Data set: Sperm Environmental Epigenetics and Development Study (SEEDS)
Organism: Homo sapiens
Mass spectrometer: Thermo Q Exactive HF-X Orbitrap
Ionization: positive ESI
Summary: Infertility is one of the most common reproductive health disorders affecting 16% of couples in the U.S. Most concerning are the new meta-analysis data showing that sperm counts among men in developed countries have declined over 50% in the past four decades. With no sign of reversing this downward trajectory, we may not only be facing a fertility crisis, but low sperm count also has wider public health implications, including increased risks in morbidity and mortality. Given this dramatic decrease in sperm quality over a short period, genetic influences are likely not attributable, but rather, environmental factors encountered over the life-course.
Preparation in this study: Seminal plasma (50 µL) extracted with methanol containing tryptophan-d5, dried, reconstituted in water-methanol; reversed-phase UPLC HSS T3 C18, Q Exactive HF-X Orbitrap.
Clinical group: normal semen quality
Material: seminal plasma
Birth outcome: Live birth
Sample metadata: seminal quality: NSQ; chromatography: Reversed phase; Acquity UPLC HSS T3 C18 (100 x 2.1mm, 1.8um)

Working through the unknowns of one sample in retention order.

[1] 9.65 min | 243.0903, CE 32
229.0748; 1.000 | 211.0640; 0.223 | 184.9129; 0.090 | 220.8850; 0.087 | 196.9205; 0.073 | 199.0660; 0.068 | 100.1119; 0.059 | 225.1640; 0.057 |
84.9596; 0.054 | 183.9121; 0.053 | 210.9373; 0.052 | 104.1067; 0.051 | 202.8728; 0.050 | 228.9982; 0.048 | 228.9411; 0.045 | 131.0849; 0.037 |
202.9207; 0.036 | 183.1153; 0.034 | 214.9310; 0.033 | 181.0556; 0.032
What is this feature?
Likely metal adduct ion. This scan alone may not settle the call. Confidence 0.87. The spectrum may be mixed.

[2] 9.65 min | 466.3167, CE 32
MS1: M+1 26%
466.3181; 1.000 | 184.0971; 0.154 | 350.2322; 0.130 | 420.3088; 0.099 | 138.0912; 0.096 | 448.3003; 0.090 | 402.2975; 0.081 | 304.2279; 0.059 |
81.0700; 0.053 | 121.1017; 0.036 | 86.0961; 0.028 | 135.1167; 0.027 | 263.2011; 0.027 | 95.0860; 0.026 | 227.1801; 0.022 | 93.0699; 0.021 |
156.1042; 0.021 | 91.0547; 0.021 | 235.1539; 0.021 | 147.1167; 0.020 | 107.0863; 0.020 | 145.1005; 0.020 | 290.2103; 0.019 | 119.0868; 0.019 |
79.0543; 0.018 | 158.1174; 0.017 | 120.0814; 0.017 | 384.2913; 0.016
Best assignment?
Composition C26H44NO6+; not identified further. This scan alone may not settle the call. Confidence 0.97.
Peak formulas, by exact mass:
  79.0543 C6H7+
  81.0700 C6H9+
  86.0961 C5H12N+
  91.0547 C7H7+
  93.0699 C7H9+
  95.0860 C7H11+
  107.0863 C8H11+
  120.0814 C8H10N+
  121.1017 C9H13+
  135.1167 C10H15+
  138.0912 C8H12NO+
  145.1005 C11H13+
  147.1167 C11H15+
  158.1174 C8H16NO2+
  184.0971 C9H14NO3+
  227.1801 C17H23+
  235.1539 C11H23O5+
  263.2011 C17H27O2+
  304.2279 C19H30NO2+
  350.2322 C20H32NO4+
  384.2913 C25H38NO2+ loss of CH6O4
  466.3181 C26H44NO6+ precursor

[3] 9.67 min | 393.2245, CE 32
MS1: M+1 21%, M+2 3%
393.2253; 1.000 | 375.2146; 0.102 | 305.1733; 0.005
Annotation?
Composition C20H34NaO6+; not identified further. This scan alone may not settle the call. Confidence 0.98.
Chance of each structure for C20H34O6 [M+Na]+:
  6-keto-PGF1a, CCCCCC(O)C=CC1C(O)CC(O)C1CC(=O)CCCCC(=O)O, p=0.27
  CC1(O)CC23CC1CCC2C(C)(O)C1CC(O)C(C)(C)C1(O)C(O)C3O, p=0.05
  grayanotoxin III, CC1(O)CC23CC(O)C4(O)C(CC(O)C4(C)C)C(C)(O)C2CCC1C3O, p=0.04
  none of these, p=0.64
Peak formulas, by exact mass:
  305.1733 C16H26NaO4+ loss of C4H8O2
  375.2146 C20H32NaO5+ loss of H2O
  393.2253 C20H34NaO6+ precursor

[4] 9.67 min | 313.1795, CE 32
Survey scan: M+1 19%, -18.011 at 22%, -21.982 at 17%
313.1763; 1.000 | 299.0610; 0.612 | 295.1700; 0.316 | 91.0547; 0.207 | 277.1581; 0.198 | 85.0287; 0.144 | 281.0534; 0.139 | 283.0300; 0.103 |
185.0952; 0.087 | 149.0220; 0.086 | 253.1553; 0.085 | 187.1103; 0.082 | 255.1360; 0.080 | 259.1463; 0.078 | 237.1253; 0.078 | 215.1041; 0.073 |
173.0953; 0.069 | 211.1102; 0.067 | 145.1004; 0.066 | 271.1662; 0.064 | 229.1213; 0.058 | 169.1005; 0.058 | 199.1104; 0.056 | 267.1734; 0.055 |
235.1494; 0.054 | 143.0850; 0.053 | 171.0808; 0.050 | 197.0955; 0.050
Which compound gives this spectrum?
Losses from the precursor: H2O to 295.1700, 2 H2O to 277.1581. By mass alone: 91.0547 C7H7+, 85.0287 C4H5O2+. Often a marker: 91.0547 (benzyl or tropylium); isomers are possible.

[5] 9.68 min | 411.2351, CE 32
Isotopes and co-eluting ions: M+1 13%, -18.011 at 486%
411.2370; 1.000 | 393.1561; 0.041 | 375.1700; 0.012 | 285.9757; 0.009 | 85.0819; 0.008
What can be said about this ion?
Ion formula probably C20H36NaO7+. This ion alone may not settle the call.

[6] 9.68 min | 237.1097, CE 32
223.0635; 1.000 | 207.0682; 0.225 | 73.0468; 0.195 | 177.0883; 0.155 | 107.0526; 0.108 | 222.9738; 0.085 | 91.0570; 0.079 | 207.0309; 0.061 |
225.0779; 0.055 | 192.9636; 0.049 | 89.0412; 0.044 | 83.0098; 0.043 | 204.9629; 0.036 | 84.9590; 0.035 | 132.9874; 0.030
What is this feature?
Likely siloxane background ion. Confidence 0.95. The spectrum may be mixed.

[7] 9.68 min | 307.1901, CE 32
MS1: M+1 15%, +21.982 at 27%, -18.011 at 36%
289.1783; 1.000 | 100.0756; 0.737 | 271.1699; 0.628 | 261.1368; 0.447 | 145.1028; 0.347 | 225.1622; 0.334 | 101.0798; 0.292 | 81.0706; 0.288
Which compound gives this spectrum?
Composition C18H27O4+; not identified further. This scan alone may not settle the call.

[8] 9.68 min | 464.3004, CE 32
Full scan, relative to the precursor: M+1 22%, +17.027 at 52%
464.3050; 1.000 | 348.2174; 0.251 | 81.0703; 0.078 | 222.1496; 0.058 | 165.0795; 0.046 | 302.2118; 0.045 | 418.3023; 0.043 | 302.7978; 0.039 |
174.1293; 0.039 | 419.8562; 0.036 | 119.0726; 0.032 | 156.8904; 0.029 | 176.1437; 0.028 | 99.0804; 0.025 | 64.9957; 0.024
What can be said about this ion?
By mass alone: 99.0804 C6H11O+, 81.0703 C6H9+.
